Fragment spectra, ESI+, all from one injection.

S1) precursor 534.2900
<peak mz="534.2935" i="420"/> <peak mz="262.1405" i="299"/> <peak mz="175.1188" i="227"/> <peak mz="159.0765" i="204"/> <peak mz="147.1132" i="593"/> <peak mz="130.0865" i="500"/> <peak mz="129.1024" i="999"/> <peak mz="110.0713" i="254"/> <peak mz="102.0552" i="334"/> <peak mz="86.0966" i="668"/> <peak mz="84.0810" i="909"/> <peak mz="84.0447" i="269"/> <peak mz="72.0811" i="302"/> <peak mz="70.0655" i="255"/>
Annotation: Low-mass fragments fit 159.0765 C6H11N2O3+, 147.1132 C6H15N2O2+, 130.0865 C6H12NO2+, 110.0713 C5H8N3+, 102.0552 C4H8NO2+, 86.0966 C5H12N+, 84.0810 C5H10N+, 84.0447 C4H6NO+, 72.0811 C4H10N+, 70.0655 C4H8N+. Commonly read as 110.0713 (histidine immonium), 86.0966 (leucine or isoleucine immonium), 84.0810 (lysine or pipecolate immonium), though other structures fit. No confident formula. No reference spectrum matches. Observed at 0.3 min.

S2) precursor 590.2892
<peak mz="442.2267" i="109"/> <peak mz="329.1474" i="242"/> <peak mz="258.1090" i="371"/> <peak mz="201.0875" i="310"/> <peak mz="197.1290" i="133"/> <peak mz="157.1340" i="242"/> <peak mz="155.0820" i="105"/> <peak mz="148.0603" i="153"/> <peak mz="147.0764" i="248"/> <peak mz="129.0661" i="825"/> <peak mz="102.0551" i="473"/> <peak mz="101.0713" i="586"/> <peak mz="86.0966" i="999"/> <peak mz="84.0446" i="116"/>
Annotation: Low-mass fragments fit 157.1340 C8H17N2O+, 155.0820 C7H11N2O2+, 147.0764 C5H11N2O3+, 129.0661 C5H9N2O2+, 102.0551 C4H8NO2+, 101.0713 C4H9N2O+, 86.0966 C5H12N+, 84.0446 C4H6NO+. Commonly read as 86.0966 (leucine or isoleucine immonium), though other structures fit. No confident formula. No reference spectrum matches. Observed at 1.2 min.

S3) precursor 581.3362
<peak mz="537.3147" i="379"/> <peak mz="434.2854" i="136"/> <peak mz="321.2025" i="147"/> <peak mz="136.0763" i="274"/>[C8H10NO+] <peak mz="129.1022" i="262"/> <peak mz="120.0807" i="129"/>[C8H10N+] <peak mz="110.0714" i="484"/>[C5H8N3+] <peak mz="102.0549" i="156"/>[C4H8NO2+] <peak mz="101.0714" i="269"/>[C4H9N2O+] <peak mz="86.0966" i="700"/>[C5H12N+] <peak mz="84.0810" i="160"/>[C5H10N+] <peak mz="84.0446" i="351"/>[C4H6NO+] <peak mz="72.0812" i="484"/>[C4H10N+] <peak mz="70.0655" i="999"/>[C4H8N+]
Annotation: C24H46N8NaO7+; most likely C24H46N8O7 as [M+Na]+. No structure assigned. Another ion of the same compound would help confirm this. Observed at 2.1 min.

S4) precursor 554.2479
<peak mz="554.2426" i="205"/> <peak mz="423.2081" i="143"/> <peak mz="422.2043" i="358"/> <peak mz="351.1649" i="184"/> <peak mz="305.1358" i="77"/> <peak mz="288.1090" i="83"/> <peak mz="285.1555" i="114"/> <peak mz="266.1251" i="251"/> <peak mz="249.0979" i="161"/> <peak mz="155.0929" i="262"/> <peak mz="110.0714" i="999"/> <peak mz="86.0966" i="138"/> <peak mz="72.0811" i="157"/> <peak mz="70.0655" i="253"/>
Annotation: Low-mass fragments fit 155.0929 C6H11N4O+, 110.0714 C5H8N3+, 86.0966 C5H12N+, 72.0811 C4H10N+, 70.0655 C4H8N+. Commonly read as 110.0714 (histidine immonium), 70.0655 (proline immonium), though other structures fit. No confident formula. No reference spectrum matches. Observed at 2.3 min.

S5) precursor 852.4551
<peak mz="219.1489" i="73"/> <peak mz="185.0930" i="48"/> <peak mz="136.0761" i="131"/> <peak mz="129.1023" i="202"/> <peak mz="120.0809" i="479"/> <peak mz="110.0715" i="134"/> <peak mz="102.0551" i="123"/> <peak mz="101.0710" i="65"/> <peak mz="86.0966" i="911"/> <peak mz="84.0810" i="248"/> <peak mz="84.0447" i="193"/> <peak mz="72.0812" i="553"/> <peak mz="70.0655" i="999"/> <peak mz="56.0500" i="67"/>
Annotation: Low-mass fragments fit 136.0761 C8H10NO+, 120.0809 C8H10N+, 110.0715 C5H8N3+, 102.0551 C4H8NO2+, 101.0710 C4H9N2O+, 86.0966 C5H12N+, 84.0810 C5H10N+, 84.0447 C4H6NO+, 72.0812 C4H10N+, 70.0655 C4H8N+, 56.0500 C3H6N+. Commonly read as 120.0809 (phenylalanine immonium), 86.0966 (leucine or isoleucine immonium), 84.0810 (lysine or pipecolate immonium), though other structures fit. No confident formula. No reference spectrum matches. Observed at 3.7 min.

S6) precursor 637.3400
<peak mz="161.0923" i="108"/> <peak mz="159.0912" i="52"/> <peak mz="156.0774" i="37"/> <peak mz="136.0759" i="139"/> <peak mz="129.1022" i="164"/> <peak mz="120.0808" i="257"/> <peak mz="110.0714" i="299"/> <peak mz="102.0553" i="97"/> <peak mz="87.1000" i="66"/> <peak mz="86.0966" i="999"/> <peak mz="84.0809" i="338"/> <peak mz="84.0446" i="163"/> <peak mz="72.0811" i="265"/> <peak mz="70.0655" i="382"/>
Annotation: Low-mass fragments fit 161.0923 C6H13N2O3+, 159.0912 C10H11N2+, 136.0759 C8H10NO+, 120.0808 C8H10N+, 110.0714 C5H8N3+, 102.0553 C4H8NO2+, 86.0966 C5H12N+, 84.0809 C5H10N+, 84.0446 C4H6NO+, 72.0811 C4H10N+, 70.0655 C4H8N+. Commonly read as 120.0808 (phenylalanine immonium), 110.0714 (histidine immonium), 86.0966 (leucine or isoleucine immonium), though other structures fit. Formula candidates: C26H49N6O12+, score 0.24. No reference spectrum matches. Observed at 4.0 min.

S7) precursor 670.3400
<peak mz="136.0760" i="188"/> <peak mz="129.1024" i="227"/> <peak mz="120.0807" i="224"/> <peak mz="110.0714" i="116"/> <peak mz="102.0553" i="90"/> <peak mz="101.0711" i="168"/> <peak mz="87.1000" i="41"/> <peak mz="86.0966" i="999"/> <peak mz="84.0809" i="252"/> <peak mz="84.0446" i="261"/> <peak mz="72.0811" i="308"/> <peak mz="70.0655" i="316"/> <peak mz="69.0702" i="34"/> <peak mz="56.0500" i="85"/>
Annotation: Low-mass fragments fit 136.0760 C8H10NO+, 120.0807 C8H10N+, 110.0714 C5H8N3+, 102.0553 C4H8NO2+, 101.0711 C4H9N2O+, 86.0966 C5H12N+, 84.0809 C5H10N+, 84.0446 C4H6NO+, 72.0811 C4H10N+, 70.0655 C4H8N+, 56.0500 C3H6N+. Commonly read as 136.0760 (tyrosine immonium), 120.0807 (phenylalanine immonium), 86.0966 (leucine or isoleucine immonium), though other structures fit. No confident formula. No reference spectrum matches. Observed at 4.2 min.

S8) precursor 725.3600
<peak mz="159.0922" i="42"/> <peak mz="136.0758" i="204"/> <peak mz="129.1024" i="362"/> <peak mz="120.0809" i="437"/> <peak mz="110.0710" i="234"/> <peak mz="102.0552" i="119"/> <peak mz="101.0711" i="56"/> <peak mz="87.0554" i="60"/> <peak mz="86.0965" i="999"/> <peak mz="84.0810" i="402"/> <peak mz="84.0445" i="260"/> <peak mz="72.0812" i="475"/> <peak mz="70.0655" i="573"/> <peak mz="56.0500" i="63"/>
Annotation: Low-mass fragments fit 136.0758 C8H10NO+, 120.0809 C8H10N+, 110.0710 C5H8N3+, 102.0552 C4H8NO2+, 101.0711 C4H9N2O+, 87.0554 C3H7N2O+, 86.0965 C5H12N+, 84.0810 C5H10N+, 84.0445 C4H6NO+, 72.0812 C4H10N+, 70.0655 C4H8N+, 56.0500 C3H6N+. Commonly read as 136.0758 (tyrosine immonium), 120.0809 (phenylalanine immonium), 110.0710 (histidine immonium), though other structures fit. No confident formula. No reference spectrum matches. Observed at 4.3 min.

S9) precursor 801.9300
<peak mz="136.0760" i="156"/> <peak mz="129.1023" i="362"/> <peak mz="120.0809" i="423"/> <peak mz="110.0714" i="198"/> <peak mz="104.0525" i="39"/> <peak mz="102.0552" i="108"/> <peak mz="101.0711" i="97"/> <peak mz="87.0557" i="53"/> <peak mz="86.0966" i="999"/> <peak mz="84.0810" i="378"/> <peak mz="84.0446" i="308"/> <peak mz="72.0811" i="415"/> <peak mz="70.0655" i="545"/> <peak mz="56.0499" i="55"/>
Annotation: Low-mass fragments fit 136.0760 C8H10NO+, 120.0809 C8H10N+, 110.0714 C5H8N3+, 102.0552 C4H8NO2+, 101.0711 C4H9N2O+, 87.0557 C3H7N2O+, 86.0966 C5H12N+, 84.0810 C5H10N+, 84.0446 C4H6NO+, 72.0811 C4H10N+, 70.0655 C4H8N+, 56.0499 C3H6N+. Commonly read as 136.0760 (tyrosine immonium), 120.0809 (phenylalanine immonium), 110.0714 (histidine immonium), though other structures fit. No confident formula. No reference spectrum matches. Observed at 4.3 min.

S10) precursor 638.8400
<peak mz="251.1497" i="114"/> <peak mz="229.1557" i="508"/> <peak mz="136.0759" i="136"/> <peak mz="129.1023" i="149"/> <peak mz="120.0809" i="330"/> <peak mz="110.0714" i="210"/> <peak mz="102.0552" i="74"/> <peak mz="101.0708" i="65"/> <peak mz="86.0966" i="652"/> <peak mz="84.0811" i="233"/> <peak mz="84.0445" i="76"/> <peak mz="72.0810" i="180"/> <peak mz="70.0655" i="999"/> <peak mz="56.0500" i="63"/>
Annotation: Low-mass fragments fit 136.0759 C8H10NO+, 120.0809 C8H10N+, 110.0714 C5H8N3+, 102.0552 C4H8NO2+, 101.0708 C4H9N2O+, 86.0966 C5H12N+, 84.0811 C5H10N+, 84.0445 C4H6NO+, 72.0810 C4H10N+, 70.0655 C4H8N+, 56.0500 C3H6N+. Commonly read as 120.0809 (phenylalanine immonium), 110.0714 (histidine immonium), 86.0966 (leucine or isoleucine immonium), though other structures fit. No confident formula. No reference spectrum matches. Observed at 4.3 min.

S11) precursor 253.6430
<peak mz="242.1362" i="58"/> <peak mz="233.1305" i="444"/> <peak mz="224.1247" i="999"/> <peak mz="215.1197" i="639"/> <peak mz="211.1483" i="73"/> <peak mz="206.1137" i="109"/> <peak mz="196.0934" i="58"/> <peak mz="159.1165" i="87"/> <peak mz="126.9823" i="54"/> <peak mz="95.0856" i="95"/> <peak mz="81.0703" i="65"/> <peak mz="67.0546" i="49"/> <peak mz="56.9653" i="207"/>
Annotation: No confident formula. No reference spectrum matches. Observed at 4.6 min.

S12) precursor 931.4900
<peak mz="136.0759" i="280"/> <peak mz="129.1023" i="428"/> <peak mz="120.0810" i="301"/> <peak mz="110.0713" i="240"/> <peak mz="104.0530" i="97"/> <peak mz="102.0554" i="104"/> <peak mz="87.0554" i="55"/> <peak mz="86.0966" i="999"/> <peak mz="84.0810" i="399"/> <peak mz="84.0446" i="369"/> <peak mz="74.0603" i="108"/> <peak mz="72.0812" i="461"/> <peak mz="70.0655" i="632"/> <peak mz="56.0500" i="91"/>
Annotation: Low-mass fragments fit 136.0759 C8H10NO+, 120.0810 C8H10N+, 110.0713 C5H8N3+, 102.0554 C4H8NO2+, 87.0554 C3H7N2O+, 86.0966 C5H12N+, 84.0810 C5H10N+, 84.0446 C4H6NO+, 74.0603 C3H8NO+, 72.0812 C4H10N+, 70.0655 C4H8N+, 56.0500 C3H6N+. Commonly read as 136.0759 (tyrosine immonium), 120.0810 (phenylalanine immonium), 110.0713 (histidine immonium), though other structures fit. No confident formula. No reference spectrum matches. Observed at 4.8 min.

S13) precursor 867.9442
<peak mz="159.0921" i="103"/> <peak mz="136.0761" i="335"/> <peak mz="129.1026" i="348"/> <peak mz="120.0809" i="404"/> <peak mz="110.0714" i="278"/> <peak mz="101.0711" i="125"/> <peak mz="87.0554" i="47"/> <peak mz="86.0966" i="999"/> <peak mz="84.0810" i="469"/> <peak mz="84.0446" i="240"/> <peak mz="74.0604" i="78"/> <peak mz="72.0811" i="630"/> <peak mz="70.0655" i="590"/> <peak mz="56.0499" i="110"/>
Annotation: Low-mass fragments fit 159.0921 C10H11N2+, 136.0761 C8H10NO+, 120.0809 C8H10N+, 110.0714 C5H8N3+, 101.0711 C4H9N2O+, 86.0966 C5H12N+, 84.0810 C5H10N+, 84.0446 C4H6NO+, 74.0604 C3H8NO+, 72.0811 C4H10N+, 70.0655 C4H8N+, 56.0499 C3H6N+. Commonly read as 136.0761 (tyrosine immonium), 120.0809 (phenylalanine immonium), 110.0714 (histidine immonium), though other structures fit. No confident formula. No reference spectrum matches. Observed at 4.9 min.

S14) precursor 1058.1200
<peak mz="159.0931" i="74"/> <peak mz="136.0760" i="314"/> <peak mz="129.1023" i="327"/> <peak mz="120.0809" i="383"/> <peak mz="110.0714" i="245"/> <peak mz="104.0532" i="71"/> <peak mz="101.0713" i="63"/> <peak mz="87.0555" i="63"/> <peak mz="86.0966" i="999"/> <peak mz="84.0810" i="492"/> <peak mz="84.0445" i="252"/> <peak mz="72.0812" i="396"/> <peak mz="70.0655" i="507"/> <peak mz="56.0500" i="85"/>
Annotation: Low-mass fragments fit 136.0760 C8H10NO+, 120.0809 C8H10N+, 110.0714 C5H8N3+, 101.0713 C4H9N2O+, 87.0555 C3H7N2O+, 86.0966 C5H12N+, 84.0810 C5H10N+, 84.0445 C4H6NO+, 72.0812 C4H10N+, 70.0655 C4H8N+, 56.0500 C3H6N+. Commonly read as 136.0760 (tyrosine immonium), 120.0809 (phenylalanine immonium), 110.0714 (histidine immonium), though other structures fit. No confident formula. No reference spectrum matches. Observed at 5.2 min.

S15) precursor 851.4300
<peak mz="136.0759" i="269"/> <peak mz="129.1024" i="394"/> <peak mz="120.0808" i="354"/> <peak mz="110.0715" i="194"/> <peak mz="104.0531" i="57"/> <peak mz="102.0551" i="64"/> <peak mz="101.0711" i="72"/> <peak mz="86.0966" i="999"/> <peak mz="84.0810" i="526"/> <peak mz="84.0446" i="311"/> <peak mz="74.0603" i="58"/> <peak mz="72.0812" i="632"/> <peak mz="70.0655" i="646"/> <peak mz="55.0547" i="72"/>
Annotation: Low-mass fragments fit 136.0759 C8H10NO+, 120.0808 C8H10N+, 110.0715 C5H8N3+, 102.0551 C4H8NO2+, 101.0711 C4H9N2O+, 86.0966 C5H12N+, 84.0810 C5H10N+, 84.0446 C4H6NO+, 74.0603 C3H8NO+, 72.0812 C4H10N+, 70.0655 C4H8N+, 55.0547 C4H7+. Commonly read as 136.0759 (tyrosine immonium), 120.0808 (phenylalanine immonium), 110.0715 (histidine immonium), though other structures fit. No confident formula. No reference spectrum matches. Observed at 5.3 min.

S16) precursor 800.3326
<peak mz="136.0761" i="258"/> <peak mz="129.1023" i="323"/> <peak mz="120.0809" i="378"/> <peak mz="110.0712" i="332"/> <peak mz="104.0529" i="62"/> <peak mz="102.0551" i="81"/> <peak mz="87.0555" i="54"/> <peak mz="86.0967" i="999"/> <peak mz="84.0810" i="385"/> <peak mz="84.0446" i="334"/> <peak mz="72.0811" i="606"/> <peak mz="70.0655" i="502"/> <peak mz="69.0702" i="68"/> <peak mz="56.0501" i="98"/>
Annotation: Low-mass fragments fit 136.0761 C8H10NO+, 120.0809 C8H10N+, 110.0712 C5H8N3+, 102.0551 C4H8NO2+, 87.0555 C3H7N2O+, 86.0967 C5H12N+, 84.0810 C5H10N+, 84.0446 C4H6NO+, 72.0811 C4H10N+, 70.0655 C4H8N+, 69.0702 C5H9+, 56.0501 C3H6N+. Commonly read as 136.0761 (tyrosine immonium), 120.0809 (phenylalanine immonium), 110.0712 (histidine immonium), though other structures fit. No confident formula. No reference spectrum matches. Observed at 5.3 min.

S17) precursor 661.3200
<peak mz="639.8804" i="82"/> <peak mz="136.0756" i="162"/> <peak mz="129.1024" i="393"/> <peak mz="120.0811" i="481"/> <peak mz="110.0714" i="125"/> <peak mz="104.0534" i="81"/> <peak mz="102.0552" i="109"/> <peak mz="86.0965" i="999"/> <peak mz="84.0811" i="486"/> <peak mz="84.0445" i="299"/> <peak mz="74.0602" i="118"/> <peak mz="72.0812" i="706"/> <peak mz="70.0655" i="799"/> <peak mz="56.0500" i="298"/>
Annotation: Low-mass fragments fit 120.0811 C8H10N+, 110.0714 C5H8N3+, 102.0552 C4H8NO2+, 86.0965 C5H12N+, 84.0811 C5H10N+, 84.0445 C4H6NO+, 74.0602 C3H8NO+, 72.0812 C4H10N+, 70.0655 C4H8N+, 56.0500 C3H6N+. Commonly read as 120.0811 (phenylalanine immonium), 86.0965 (leucine or isoleucine immonium), 84.0811 (lysine or pipecolate immonium), though other structures fit. No confident formula. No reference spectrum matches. Observed at 5.3 min.

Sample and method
Source: Mus musculus
MS platform: Q Exactive
Method: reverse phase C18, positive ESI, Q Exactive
Extract: methanol-water (1:1)
Dataset: ABX 3D Mouse Plates 1-16
MassIVE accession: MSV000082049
